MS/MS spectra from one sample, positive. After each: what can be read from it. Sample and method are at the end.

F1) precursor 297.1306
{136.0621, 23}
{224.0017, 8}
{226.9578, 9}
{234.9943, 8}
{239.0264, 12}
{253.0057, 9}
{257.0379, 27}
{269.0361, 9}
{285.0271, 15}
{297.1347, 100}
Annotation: No confident formula. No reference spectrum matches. RT 0.8 min.

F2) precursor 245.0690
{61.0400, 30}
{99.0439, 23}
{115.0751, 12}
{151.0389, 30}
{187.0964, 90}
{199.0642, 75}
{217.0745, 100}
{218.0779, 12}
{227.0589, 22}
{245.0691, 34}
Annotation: Neutral losses: H2O to 227.0589, CO to 217.0745, CH2O2 to 199.0642. Tentative formulas, best first: C8H13N4O3S+, score 0.61. The first would be C8H12N4O3S as [M+H]+. If C8H13N4O3S+: fragment formulas: 227.0589 C8H11N4O2S+, 217.0745 C7H13N4O2S+, 199.0642 C7H11N4OS+, 115.0751 C6H11O2+, 99.0439 C5H7O2+. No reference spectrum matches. RT 0.8 min.

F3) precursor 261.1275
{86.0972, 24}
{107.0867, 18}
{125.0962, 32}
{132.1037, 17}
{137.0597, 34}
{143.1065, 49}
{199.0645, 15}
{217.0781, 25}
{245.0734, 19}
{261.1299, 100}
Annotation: Small ions: 107.0867 C8H11+, 86.0972 C5H12N+. Tentative formulas, best first: C11H21N2O3S+, score 0.11. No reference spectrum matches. RT 0.8 min.

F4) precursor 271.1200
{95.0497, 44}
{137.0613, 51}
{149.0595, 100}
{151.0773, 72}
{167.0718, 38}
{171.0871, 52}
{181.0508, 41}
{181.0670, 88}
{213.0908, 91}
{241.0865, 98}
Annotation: No confident formula. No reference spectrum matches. RT 0.8 min.

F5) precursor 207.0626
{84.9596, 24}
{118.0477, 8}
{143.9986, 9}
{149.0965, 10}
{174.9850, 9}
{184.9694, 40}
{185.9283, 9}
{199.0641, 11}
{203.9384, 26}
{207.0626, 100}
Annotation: No confident formula. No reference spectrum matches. RT 0.8 min.

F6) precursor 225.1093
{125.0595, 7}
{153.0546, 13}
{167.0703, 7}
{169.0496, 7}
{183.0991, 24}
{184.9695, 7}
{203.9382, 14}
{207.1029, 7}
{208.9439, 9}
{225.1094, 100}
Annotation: Likely formula C10H18O4 ([M+Na]+, ion C10H18NaO4+). RT 0.8 min.

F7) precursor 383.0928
{73.0292, 14} C3H5O2+
{85.0285, 24} C4H5O2+
{97.0284, 58} C5H5O2+
{115.0389, 34} C5H7O3+
{127.0403, 16}
{157.0494, 100} C7H9O4+
{183.0990, 25} C8H16NaO3+
{185.0437, 7} C8H9O5+
{217.0708, 34} C9H13O6+
{383.0946, 48} precursor
Annotation: Likely formula C15H20O10 ([M+Na]+, ion C15H20NaO10+). RT 0.8 min.

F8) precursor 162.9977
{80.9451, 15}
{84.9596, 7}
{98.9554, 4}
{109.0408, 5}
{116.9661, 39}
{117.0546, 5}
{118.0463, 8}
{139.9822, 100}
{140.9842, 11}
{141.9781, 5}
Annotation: Reads as inorganic or metal-containing ion. RT 0.8 min.

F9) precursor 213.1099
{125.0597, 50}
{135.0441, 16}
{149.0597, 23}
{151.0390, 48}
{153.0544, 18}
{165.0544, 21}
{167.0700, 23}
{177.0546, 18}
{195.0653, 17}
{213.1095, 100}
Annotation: No confident formula. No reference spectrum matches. RT 0.9 min.

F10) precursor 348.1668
{85.0284, 17} C4H5O2+
{97.0283, 7} C5H5O2+
{127.0405, 4}
{145.0494, 5} C6H9O4+
{151.0408, 4}
{151.0752, 100} C9H11O2+
{152.0786, 13}
{153.0563, 3}
{167.0723, 4}
{169.0855, 5} C9H13O3+
Annotation: [M+NH4]+ of C15H22O8; a weak lead is COc1cc(CCO)ccc1OC1OC(CO)C(O)C(O)C1O or something close to it. A better scan would help confirm this. RT 0.9 min.
Structure candidates for C15H22O8 [M+NH4]+, most likely first: 0.10 COc1cc(CCO)ccc1OC1OC(CO)C(O)C(O)C1O; 0.06 COc1cc(CCOC2OC(CO)C(O)C(O)C2O)ccc1O; 0.84 none of these

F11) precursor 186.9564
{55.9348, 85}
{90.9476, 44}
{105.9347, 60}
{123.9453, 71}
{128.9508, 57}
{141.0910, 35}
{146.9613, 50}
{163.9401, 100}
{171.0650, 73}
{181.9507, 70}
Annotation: Reads as inorganic or metal-containing ion. RT 0.9 min.

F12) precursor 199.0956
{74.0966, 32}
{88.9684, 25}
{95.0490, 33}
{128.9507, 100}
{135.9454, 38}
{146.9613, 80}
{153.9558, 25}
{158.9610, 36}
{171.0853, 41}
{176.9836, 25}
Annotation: Ion formula C10H15O4+; adduct and structure open. A better scan would help confirm this. Much of the strong signal is not assigned to this ion. RT 0.9 min.

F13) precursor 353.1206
{114.0927, 4}
{125.0970, 3}
{175.0650, 3}
{183.0991, 33} C8H16NaO3+
{184.1050, 3}
{185.0447, 3} C8H9O5+
{193.0514, 3}
{195.0653, 3} C10H11O4+
{314.0199, 3}
{353.1206, 100} precursor
Annotation: Best ion formula, uncertain: C15H22NaO8+. RT 0.9 min.

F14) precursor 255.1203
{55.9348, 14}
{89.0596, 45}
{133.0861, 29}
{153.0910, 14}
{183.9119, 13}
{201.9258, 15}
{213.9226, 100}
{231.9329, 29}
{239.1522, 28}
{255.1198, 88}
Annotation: Small ions: 89.0596 C4H9O2+. No confident formula. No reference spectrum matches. RT 0.9 min.

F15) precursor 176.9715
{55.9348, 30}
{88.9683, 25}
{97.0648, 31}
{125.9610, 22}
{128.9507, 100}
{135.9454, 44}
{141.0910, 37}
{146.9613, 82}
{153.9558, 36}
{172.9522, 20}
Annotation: Reads as inorganic or metal-containing ion. RT 0.9 min.

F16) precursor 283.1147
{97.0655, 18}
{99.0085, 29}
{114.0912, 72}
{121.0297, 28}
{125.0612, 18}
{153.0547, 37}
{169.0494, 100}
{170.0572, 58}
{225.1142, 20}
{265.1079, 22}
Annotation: Small ions: 99.0085 C4H3O3+, 97.0655 C6H9O+. No confident formula. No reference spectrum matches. RT 0.9 min.

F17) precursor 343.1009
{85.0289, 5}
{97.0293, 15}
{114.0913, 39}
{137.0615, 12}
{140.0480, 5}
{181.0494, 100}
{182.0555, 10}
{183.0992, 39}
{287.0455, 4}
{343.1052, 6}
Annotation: Neutral losses: C6H10O5 to 181.0494. Small ions: 97.0293 C5H5O2+. Tentative formulas, best first: C14H14F3N4O3+, score 0.16. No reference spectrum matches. RT 0.9 min.

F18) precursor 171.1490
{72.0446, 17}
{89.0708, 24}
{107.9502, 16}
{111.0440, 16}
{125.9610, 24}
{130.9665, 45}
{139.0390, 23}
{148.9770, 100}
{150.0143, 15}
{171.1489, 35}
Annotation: Best ion formula, uncertain: C9H19N2O+. Much of the strong signal is not assigned to this ion. RT 0.9 min.

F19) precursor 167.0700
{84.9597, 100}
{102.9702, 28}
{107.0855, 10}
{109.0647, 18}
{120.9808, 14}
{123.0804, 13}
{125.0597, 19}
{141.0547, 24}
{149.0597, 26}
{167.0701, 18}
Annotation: Likely formula C9H10O3 ([M+H]+, ion C9H11O3+). Much of the strong signal is not assigned to this ion. RT 0.9 min.

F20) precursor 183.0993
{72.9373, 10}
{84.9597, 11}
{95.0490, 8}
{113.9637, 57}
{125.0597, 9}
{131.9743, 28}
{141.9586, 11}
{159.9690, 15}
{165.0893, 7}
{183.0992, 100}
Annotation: Best ion formula, uncertain: C6H11N6O+. A better scan would help confirm this. Much of the strong signal is not assigned to this ion. RT 0.9 min.

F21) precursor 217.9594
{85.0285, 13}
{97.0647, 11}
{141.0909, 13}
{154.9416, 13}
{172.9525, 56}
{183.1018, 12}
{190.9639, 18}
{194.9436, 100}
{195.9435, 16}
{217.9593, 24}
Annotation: Probably not a sample metabolite as such: iron adduct ion, FeC8H6N2S+. RT 1.0 min.

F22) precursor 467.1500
{123.0452, 6} C7H7O2+
{139.0390, 23} C7H7O3+
{181.0492, 26} C9H9O4+
{185.0436, 5} C8H9O5+
{225.1128, 12} C12H17O4+
{248.9904, 3}
{289.0724, 4}
{305.1028, 11} C16H17O6+
{353.0635, 3}
{467.1528, 100} precursor
Annotation: Likely formula C20H28O11 ([M+Na]+, ion C20H28NaO11+). Another ion of the same compound would help confirm this. RT 1.0 min.

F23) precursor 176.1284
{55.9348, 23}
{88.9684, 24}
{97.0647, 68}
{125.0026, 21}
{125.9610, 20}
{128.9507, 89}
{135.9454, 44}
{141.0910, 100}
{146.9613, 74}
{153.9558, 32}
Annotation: Ion formula C8H18NO3+; adduct and structure open. A better scan would help confirm this. Much of the strong signal is not assigned to this ion. RT 1.0 min.

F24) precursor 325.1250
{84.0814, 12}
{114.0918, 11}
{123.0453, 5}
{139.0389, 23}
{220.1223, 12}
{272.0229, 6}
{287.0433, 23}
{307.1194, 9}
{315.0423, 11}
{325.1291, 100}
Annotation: Small ions: 123.0453 C7H7O2+, 84.0814 C5H10N+. No confident formula. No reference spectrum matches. RT 1.0 min.

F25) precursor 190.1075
{105.9630, 56}
{109.0648, 17} C7H9O+
{116.9659, 25}
{127.0753, 25} C7H11O2+
{137.0598, 95} C8H9O2+
{139.9822, 43}
{155.0701, 40} C8H11O3+
{167.9793, 79}
{168.0360, 21}
{173.0809, 100} C8H13O4+
Annotation: Likely formula C8H12O4 ([M+NH4]+, ion C8H16NO4+). A better scan would help confirm this. RT 1.0 min.

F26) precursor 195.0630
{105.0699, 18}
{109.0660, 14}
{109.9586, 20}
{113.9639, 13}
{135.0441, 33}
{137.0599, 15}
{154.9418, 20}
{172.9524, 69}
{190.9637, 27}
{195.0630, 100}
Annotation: Ion formula C8H12NaO4+; adduct and structure open. Another ion of the same compound would help confirm this. RT 1.0 min.

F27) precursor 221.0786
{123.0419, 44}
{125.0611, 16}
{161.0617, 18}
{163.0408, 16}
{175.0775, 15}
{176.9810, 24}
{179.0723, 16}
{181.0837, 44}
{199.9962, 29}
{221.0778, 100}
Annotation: Likely formula C10H14O4 ([M+Na]+, ion C10H14NaO4+). RT 1.0 min.

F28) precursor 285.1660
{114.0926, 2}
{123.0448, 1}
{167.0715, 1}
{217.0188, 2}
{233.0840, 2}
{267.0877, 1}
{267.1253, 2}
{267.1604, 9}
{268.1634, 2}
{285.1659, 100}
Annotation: Small ions: 123.0448 C7H7O2+. No confident formula. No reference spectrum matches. RT 1.0 min.

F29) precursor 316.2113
{85.0649, 11} C5H9O+
{99.0448, 8} C5H7O2+
{123.1181, 8}
{139.0396, 11} C7H7O3+
{155.0721, 9}
{159.0652, 27} C7H11O4+
{176.0918, 22} C7H14NO4+
{216.1230, 88} C10H18NO4+
{217.1264, 13}
{316.2107, 100} precursor
Annotation: Tentatively COC(=O)CCC(=O)OCCN1C(C)(C)CC(O)CC1(C)C (C16H29NO5, [M+H]+). RT 1.0 min.
Structure candidates for C16H29NO5 [M+H]+, most likely first: 0.61 COC(=O)CCC(=O)OCCN1C(C)(C)CC(O)CC1(C)C; 0.06 C=C(CC(=O)OC)OOCCN1C(C)(C)CC(O)CC1(C)C; 0.03 COC(=O)CCC(=O)OCCN1C(C)(C)CCC(O)C1(C)C; 0.30 none of these

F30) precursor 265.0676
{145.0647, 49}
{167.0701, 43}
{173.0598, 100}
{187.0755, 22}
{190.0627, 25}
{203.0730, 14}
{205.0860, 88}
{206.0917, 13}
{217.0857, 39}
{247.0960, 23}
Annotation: No confident formula. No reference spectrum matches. RT 1.0 min.

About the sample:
Organism or sample type: Homo sapiens
Acquired on: Q Exactive
Preparation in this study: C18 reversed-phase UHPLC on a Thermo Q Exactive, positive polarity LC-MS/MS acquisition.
Sample: method: C18 RP-UHPLC, positive mode, Q Exactive; material: feces
Study: ONR HumanStudy
MassIVE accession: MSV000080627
